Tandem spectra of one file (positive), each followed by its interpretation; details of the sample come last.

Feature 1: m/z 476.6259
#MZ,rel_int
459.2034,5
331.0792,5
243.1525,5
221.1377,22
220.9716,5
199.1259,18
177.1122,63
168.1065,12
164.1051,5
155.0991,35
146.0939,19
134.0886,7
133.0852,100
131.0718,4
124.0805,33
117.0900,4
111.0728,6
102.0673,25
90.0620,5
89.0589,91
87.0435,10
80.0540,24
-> By mass alone: 89.0589 C4H9O2+, 87.0435 C4H7O2+. Commonly read as 89.0589 (polyethylene glycol unit), though other structures fit. Elutes at 3.9 min.

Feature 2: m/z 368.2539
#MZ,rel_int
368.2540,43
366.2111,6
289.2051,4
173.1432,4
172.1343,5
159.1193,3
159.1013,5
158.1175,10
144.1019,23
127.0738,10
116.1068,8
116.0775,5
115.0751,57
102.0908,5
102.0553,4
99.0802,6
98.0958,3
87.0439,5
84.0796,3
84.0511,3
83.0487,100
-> C19H34N3O4+; most likely C19H33N3O4 as [M+H]+. No structure assigned. This scan alone may not settle the call. Elutes at 3.9 min.
Fragment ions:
  m/z 83.0487 C5H7O+
  m/z 87.0439 C4H7O2+
  m/z 99.0802 C6H11O+
  m/z 102.0908 C5H12NO+
  m/z 115.0751 C6H11O2+
  m/z 116.1068 C6H14NO+
  m/z 144.1019 C7H14NO2+
  m/z 158.1175 C8H16NO2+
  m/z 159.1013 C8H15O3+
  m/z 368.2540 precursor

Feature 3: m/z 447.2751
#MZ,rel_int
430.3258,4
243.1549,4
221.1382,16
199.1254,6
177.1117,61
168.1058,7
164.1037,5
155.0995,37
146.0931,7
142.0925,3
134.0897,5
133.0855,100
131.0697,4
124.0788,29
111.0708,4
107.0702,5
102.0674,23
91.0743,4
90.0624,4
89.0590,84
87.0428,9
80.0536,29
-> Tentative composition C26H39O6+. Another ion of the same compound would help confirm this. Elutes at 3.9 min.
Fragment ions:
  m/z 107.0702 C4H11O3+
  m/z 131.0697 C6H11O3+

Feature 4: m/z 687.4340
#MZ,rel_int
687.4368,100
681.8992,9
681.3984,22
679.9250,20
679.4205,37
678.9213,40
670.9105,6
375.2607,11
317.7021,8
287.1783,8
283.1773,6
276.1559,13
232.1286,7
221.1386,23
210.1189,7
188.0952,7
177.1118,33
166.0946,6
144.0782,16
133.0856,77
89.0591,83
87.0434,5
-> By mass alone: 89.0591 C4H9O2+, 87.0434 C4H7O2+. Commonly read as 89.0591 (polyethylene glycol unit), though other structures fit. Elutes at 3.9 min.

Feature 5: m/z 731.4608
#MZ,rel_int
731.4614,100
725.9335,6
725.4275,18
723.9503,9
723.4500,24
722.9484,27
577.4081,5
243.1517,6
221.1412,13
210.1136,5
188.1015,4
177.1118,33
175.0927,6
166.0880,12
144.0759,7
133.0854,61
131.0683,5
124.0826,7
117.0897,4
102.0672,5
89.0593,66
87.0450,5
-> By mass alone: 144.0759 C5H10N3O2+, 89.0593 C4H9O2+. Commonly read as 89.0593 (polyethylene glycol unit), though other structures fit. Elutes at 3.9 min.

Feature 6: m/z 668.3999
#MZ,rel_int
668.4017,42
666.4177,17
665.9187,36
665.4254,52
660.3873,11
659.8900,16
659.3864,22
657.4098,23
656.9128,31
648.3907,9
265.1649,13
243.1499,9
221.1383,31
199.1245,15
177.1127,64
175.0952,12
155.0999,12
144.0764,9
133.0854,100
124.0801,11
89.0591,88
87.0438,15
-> Tentative composition C35H58NO11+. Another ion of the same compound would help confirm this. Elutes at 3.9 min.
Fragment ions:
  m/z 87.0438 C4H7O2+
  m/z 89.0591 C4H9O2+
  m/z 175.0952 C8H15O4+
  m/z 221.1383 C10H21O5+
  m/z 265.1649 C12H25O6+
  m/z 668.4017 precursor

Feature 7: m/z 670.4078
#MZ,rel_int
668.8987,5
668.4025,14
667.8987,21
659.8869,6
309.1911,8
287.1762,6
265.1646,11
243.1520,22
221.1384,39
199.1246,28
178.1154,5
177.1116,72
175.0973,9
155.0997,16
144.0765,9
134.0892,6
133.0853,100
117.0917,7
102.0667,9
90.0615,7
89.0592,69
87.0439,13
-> By mass alone: 144.0765 C5H10N3O2+, 89.0592 C4H9O2+, 87.0439 C4H7O2+. Commonly read as 89.0592 (polyethylene glycol unit), though other structures fit. Elutes at 3.9 min.

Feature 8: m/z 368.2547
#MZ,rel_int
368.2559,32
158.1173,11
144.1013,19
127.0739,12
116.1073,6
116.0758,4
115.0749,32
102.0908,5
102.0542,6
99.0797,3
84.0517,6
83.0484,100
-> C19H34N3O4+; most likely C19H33N3O4 as [M+H]+. No structure assigned. This scan alone may not settle the call. Elutes at 3.9 min.
Fragment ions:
  m/z 83.0484 C5H7O+
  m/z 102.0542 C4H8NO2+
  m/z 102.0908 C5H12NO+
  m/z 115.0749 C6H11O2+
  m/z 116.1073 C6H14NO+
  m/z 144.1013 C7H14NO2+
  m/z 158.1173 C8H16NO2+
  m/z 368.2559 precursor

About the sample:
Sample origin: Homo sapiens
MS platform: maXis impact HD
Study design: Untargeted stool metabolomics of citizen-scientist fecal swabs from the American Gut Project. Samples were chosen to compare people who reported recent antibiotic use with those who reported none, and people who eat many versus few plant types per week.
Extract: 90% ethanol-water
Method: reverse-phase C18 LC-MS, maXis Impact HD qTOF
Material: stool (fecal swab)
Title: American Gut Phase 1 - Metabolomics
Keywords: human, stool, fecal, metabolome
